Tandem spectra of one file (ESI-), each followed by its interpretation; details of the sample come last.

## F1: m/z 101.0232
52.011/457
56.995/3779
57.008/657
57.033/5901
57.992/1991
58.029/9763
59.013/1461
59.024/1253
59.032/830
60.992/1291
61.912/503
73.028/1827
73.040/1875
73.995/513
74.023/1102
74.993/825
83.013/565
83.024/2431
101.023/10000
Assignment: The ion is C4H5O3-. The spectrum may be mixed. Retention time: 24.3 min. Collision energy 35.

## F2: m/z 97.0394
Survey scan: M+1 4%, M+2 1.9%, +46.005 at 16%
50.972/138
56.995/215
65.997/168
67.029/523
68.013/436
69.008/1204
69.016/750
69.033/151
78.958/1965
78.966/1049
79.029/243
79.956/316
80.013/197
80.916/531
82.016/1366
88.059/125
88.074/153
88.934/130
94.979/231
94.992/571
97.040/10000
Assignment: Mass differences fit NH3 to 80.013, H2O to 79.029, C2H4 to 69.008, CH2O to 67.029. Low-mass fragments fit 80.013 C4H2NO-, 79.029 C4H3N2-, 69.008 C2HN2O-, 68.013 C3H2NO-, 67.029 C3H3N2-. No formula scored well. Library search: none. Retention time: 24.4 min. Collision energy 35.

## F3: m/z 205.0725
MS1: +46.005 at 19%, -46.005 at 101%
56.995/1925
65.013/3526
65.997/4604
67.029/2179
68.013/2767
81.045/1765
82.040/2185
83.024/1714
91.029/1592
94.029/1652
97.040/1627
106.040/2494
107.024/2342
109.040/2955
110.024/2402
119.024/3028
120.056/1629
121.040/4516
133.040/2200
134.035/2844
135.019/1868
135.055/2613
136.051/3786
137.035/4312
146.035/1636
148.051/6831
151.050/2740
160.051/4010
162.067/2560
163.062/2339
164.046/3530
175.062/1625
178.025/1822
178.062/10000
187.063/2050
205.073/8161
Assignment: Ion formula probably C9H9N4O2-. The call may need more than this one scan. (p = 0.78). Retention time: 24.4 min. Collision energy 35.
Annotated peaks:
  65.013 = C3HN2-
  65.997 = C3NO-
  67.029 = C3H3N2-
  68.013 = C3H2NO-
  81.045 = C4H5N2-
  82.040 = C3H4N3-
  83.024 = C3H3N2O-
  91.029 = C5H3N2-
  94.029 = C5H4NO-
  97.040 = C4H5N2O-
  106.040 = C5H4N3-
  107.024 = C5H3N2O-
  109.040 = C5H5N2O-
  110.024 = C5H4NO2-
  120.056 = C6H6N3-
  121.040 = C6H5N2O-
  133.040 = C7H5N2O-
  134.035 = C6H4N3O-
  135.055 = C7H7N2O-
  136.051 = C6H6N3O-
  137.035 = C6H5N2O2-
  146.035 = C7H4N3O-
  148.051 = C7H6N3O-
  151.050 = C7H7N2O2-
  160.051 = C8H6N3O-
  162.067 = C8H8N3O-
  163.062 = C7H7N4O-
  164.046 = C7H6N3O2-
  175.062 = C8H7N4O-
  178.062 = C8H8N3O2-
  205.073 = C9H9N4O2- precursor

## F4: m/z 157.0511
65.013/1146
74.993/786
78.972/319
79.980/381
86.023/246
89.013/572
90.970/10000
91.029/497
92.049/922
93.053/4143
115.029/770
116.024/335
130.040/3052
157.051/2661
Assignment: Ion formula probably C7H9O4-. This ion alone may not settle the call. Much of the strong signal is not assigned to this ion. The spectrum may be mixed. Retention time: 24.4 min. Collision energy 35.

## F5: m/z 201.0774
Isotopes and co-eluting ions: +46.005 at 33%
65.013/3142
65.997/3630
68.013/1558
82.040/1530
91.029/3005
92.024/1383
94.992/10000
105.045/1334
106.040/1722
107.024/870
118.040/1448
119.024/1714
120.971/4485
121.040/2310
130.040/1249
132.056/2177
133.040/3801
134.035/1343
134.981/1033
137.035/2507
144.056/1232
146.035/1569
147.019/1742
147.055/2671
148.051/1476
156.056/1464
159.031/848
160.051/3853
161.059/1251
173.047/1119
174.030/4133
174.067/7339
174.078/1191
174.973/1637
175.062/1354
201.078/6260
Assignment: Low-mass fragments fit 105.045 C6H5N2-, 91.029 C5H3N2-, 68.013 C3H2NO-. No formula scored well. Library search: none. Retention time: 24.5 min. Collision energy 35.

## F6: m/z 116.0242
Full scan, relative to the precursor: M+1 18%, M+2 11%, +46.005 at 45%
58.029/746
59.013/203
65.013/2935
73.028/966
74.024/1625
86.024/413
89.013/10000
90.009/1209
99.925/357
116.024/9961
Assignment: Mass differences fit HCN to 89.013. No formula scored well. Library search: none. Retention time: 24.5 min. Collision energy 35.

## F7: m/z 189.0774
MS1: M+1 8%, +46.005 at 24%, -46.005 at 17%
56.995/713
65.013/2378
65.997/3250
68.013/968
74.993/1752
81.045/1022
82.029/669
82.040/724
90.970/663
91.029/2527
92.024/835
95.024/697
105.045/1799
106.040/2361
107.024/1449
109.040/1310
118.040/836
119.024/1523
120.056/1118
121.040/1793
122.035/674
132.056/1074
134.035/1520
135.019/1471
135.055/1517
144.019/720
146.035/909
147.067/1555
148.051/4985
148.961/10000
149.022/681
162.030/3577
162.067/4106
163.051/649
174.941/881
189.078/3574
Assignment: Ion formula probably C9H9N4O-. This ion alone may not settle the call. (p = 0.77). Retention time: 24.5 min. Collision energy 35.
Annotated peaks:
  65.013 = C3HN2-
  65.997 = C3NO-
  68.013 = C3H2NO-
  81.045 = C4H5N2-
  82.029 = C4H4NO-
  82.040 = C3H4N3-
  91.029 = C5H3N2-
  92.024 = C4H2N3-
  95.024 = C4H3N2O-
  105.045 = C6H5N2-
  106.040 = C5H4N3-
  107.024 = C5H3N2O-
  109.040 = C5H5N2O-
  118.040 = C6H4N3-
  120.056 = C6H6N3-
  121.040 = C6H5N2O-
  122.035 = C5H4N3O-
  132.056 = C7H6N3-
  134.035 = C6H4N3O-
  135.055 = C7H7N2O-
  146.035 = C7H4N3O-
  147.067 = C7H7N4-
  148.051 = C7H6N3O-
  162.067 = C8H8N3O-
  189.078 = C9H9N4O- precursor

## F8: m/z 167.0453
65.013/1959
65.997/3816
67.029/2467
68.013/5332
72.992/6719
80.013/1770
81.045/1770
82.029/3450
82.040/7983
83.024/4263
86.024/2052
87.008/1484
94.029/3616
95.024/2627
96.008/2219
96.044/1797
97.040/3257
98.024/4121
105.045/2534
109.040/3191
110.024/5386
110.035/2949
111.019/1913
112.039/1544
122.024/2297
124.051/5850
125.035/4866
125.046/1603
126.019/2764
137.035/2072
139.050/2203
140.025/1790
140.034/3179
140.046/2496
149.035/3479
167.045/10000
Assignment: Mass differences fit HCN to 140.034, C2H2O to 125.035. Low-mass fragments fit 140.034 C6H6NO3-, 126.019 C5H4NO3-, 112.039 C5H6NO2-, 110.024 C5H4NO2-, 109.040 C5H5N2O-, 105.045 C6H5N2-, 98.024 C4H4NO2-, 97.040 C4H5N2O-, 96.008 C4H2NO2-, 95.024 C4H3N2O-, 87.008 C3H3O3-, 86.024 C3H4NO2-, 83.024 C3H3N2O-, 82.029 C4H4NO-, 81.045 C4H5N2-, 80.013 C4H2NO-, 72.992 C2HO3-, 68.013 C3H2NO-, 67.029 C3H3N2-. No formula scored well. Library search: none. The spectrum may be mixed. Retention time: 24.6 min. Collision energy 35.

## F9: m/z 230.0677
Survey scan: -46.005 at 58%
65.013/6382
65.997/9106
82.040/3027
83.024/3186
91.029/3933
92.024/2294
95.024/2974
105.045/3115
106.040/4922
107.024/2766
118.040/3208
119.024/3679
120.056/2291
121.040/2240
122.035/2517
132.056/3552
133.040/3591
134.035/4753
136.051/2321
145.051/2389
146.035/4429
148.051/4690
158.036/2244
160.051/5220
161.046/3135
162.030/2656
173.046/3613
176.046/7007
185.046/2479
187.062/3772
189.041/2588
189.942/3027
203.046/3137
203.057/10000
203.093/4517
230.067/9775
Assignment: Candidate ion formulas, none certain: C10H8N5O2- (91% of fragment height). If C10H8N5O2-: fragment formulas: 203.057 C9H7N4O2-, 189.041 C8H5N4O2-, 187.062 C9H7N4O-, 185.046 C9H5N4O-, 176.046 C8H6N3O2-, 173.046 C8H5N4O-, 162.030 C7H4N3O2-, 161.046 C7H5N4O-, 160.051 C8H6N3O-, 148.051 C7H6N3O-, 146.035 C7H4N3O-, 145.051 C7H5N4-, 136.051 C6H6N3O-, 134.035 C6H4N3O-, 133.040 C7H5N2O-, 132.056 C7H6N3-, 122.035 C5H4N3O-, 121.040 C6H5N2O-, 120.056 C6H6N3-, 118.040 C6H4N3-, 107.024 C5H3N2O-, 106.040 C5H4N3-, 105.045 C6H5N2-, 95.024 C4H3N2O-, 92.024 C4H2N3-, 91.029 C5H3N2-, 83.024 C3H3N2O-, 82.040 C3H4N3-, 65.997 C3NO-, 65.013 C3HN2-. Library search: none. Retention time: 24.6 min. Collision energy 35.

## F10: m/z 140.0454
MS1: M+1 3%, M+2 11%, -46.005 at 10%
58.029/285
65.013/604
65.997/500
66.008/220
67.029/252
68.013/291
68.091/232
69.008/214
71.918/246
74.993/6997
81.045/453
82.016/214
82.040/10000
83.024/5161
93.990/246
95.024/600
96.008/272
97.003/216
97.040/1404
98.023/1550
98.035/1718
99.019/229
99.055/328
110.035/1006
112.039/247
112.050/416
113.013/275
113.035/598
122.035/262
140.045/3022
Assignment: Mass differences fit CH2O to 110.035, C2H2O to 98.035, HNCO to 97.040. Low-mass fragments fit 98.023 C4H4NO2-, 97.040 C4H5N2O-, 95.024 C4H3N2O-, 83.024 C3H3N2O-. No formula scored well. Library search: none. Retention time: 24.6 min. Collision energy 35.

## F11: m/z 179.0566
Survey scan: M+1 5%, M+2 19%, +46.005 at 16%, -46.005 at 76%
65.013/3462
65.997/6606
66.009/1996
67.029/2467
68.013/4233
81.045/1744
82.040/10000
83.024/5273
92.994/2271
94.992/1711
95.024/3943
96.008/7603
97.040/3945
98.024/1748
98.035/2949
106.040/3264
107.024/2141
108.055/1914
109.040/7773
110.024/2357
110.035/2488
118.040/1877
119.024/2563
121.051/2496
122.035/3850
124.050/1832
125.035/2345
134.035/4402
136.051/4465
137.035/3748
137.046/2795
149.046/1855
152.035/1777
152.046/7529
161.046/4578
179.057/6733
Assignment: Mass differences fit C2H2O to 137.046, HNCO to 136.051, CH3NO to 134.035. Low-mass fragments fit 110.024 C5H4NO2-, 109.040 C5H5N2O-, 98.024 C4H4NO2-, 97.040 C4H5N2O-, 96.008 C4H2NO2-, 95.024 C4H3N2O-, 83.024 C3H3N2O-, 81.045 C4H5N2-, 68.013 C3H2NO-, 67.029 C3H3N2-. Candidate ion formulas, none certain: C7H7N4O2- (100% of fragment height). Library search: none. Retention time: 24.6 min. Collision energy 35.

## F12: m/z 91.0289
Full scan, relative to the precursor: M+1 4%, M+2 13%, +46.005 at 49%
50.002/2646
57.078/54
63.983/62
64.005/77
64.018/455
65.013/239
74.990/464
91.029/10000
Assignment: Mass differences fit HCN to 64.018. Low-mass fragments fit 64.018 C4H2N-. No formula scored well. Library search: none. Retention time: 24.7 min. Collision energy 35.

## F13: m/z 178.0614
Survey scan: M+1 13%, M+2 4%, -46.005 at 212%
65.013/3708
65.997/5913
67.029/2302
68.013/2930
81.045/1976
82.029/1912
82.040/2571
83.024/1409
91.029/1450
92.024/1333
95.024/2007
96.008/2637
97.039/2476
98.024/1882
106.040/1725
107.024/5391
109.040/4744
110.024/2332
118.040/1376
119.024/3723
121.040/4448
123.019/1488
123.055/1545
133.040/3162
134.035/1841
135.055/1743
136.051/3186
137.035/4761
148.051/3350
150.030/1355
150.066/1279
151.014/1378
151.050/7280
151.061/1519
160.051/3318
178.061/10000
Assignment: Ion formula probably C8H8N3O2-. (p = 0.85). Retention time: 24.7 min. Collision energy 35.
Annotated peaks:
  65.013 = C3HN2-
  65.997 = C3NO-
  67.029 = C3H3N2-
  68.013 = C3H2NO-
  81.045 = C4H5N2-
  82.029 = C4H4NO-
  82.040 = C3H4N3-
  83.024 = C3H3N2O-
  91.029 = C5H3N2-
  92.024 = C4H2N3-
  95.024 = C4H3N2O-
  96.008 = C4H2NO2-
  97.039 = C4H5N2O-
  98.024 = C4H4NO2-
  106.040 = C5H4N3-
  107.024 = C5H3N2O-
  109.040 = C5H5N2O-
  110.024 = C5H4NO2-
  118.040 = C6H4N3-
  121.040 = C6H5N2O-
  123.019 = C5H3N2O2-
  123.055 = C6H7N2O-
  133.040 = C7H5N2O-
  134.035 = C6H4N3O-
  135.055 = C7H7N2O-
  136.051 = C6H6N3O-
  137.035 = C6H5N2O2-
  148.051 = C7H6N3O-
  150.030 = C6H4N3O2-
  150.066 = C7H8N3O-
  151.050 = C7H7N2O2-
  160.051 = C8H6N3O-
  178.061 = C8H8N3O2- precursor

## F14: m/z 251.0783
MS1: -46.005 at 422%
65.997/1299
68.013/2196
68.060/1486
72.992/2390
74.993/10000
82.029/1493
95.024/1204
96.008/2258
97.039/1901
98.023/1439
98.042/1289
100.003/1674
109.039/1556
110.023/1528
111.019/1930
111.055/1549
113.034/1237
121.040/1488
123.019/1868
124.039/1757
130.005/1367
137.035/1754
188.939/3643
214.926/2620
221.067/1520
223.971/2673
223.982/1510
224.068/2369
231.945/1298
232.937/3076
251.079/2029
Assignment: Ion formula probably C10H11N4O4-. (p = 0.53). Retention time: 24.7 min. Collision energy 35.
Annotated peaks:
  65.997 = C3NO-
  68.013 = C3H2NO-
  72.992 = C2HO3-
  82.029 = C4H4NO-
  95.024 = C4H3N2O-
  96.008 = C4H2NO2-
  97.039 = C4H5N2O-
  98.023 = C4H4NO2-
  100.003 = C3H2NO3-
  109.039 = C5H5N2O-
  110.023 = C5H4NO2-
  111.019 = C4H3N2O2-
  111.055 = C5H7N2O-
  113.034 = C4H5N2O2-
  121.040 = C6H5N2O-
  123.019 = C5H3N2O2-
  124.039 = C6H6NO2-
  137.035 = C6H5N2O2-
  221.067 = C9H9N4O3-

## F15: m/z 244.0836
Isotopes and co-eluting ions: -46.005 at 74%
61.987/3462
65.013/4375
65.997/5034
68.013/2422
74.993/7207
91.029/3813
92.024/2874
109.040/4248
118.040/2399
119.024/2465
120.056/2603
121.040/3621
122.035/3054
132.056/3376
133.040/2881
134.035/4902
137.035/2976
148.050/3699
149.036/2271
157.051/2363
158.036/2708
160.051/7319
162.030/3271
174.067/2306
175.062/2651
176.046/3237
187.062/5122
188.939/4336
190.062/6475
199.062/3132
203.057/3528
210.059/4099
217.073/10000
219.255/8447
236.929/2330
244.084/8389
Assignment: Ion formula probably C11H10N5O2-. A better scan would help confirm this. (p = 0.88). Retention time: 24.7 min. Collision energy 35.
Annotated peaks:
  65.013 = C3HN2-
  65.997 = C3NO-
  68.013 = C3H2NO-
  91.029 = C5H3N2-
  92.024 = C4H2N3-
  109.040 = C5H5N2O-
  118.040 = C6H4N3-
  120.056 = C6H6N3-
  121.040 = C6H5N2O-
  122.035 = C5H4N3O-
  132.056 = C7H6N3-
  133.040 = C7H5N2O-
  134.035 = C6H4N3O-
  137.035 = C6H5N2O2-
  148.050 = C7H6N3O-
  157.051 = C8H5N4-
  160.051 = C8H6N3O-
  162.030 = C7H4N3O2-
  174.067 = C9H8N3O-
  175.062 = C8H7N4O-
  176.046 = C8H6N3O2-
  190.062 = C9H8N3O2-
  217.073 = C10H9N4O2-
  244.084 = C11H10N5O2- precursor

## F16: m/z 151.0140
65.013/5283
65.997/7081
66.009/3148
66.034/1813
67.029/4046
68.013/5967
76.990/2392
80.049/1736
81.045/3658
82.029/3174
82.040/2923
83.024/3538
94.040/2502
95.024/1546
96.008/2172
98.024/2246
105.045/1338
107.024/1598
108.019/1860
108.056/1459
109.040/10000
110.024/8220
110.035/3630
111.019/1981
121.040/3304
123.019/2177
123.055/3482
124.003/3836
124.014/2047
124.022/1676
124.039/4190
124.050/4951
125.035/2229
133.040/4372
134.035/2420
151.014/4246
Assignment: Mass differences fit HCN to 124.003, C3H2O3 to 65.013. Low-mass fragments fit 96.008 C4H2NO2-, 95.024 C4H3N2O-, 68.013 C3H2NO-. No formula scored well. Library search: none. The spectrum may be mixed. Retention time: 24.8 min. Collision energy 35.

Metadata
Instrument: Q Exactive
Study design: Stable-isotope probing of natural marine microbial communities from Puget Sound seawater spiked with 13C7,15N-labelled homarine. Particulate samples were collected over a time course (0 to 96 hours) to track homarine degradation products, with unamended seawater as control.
Method: HILIC negative mode DDA
Material: standard mix of compounds in water
Run type: standard
Sample metadata: chromatography: HILIC; SeQuant ZIC- pHILIC (150 x 2.1mm,5um); sample source: Standards
Dataset: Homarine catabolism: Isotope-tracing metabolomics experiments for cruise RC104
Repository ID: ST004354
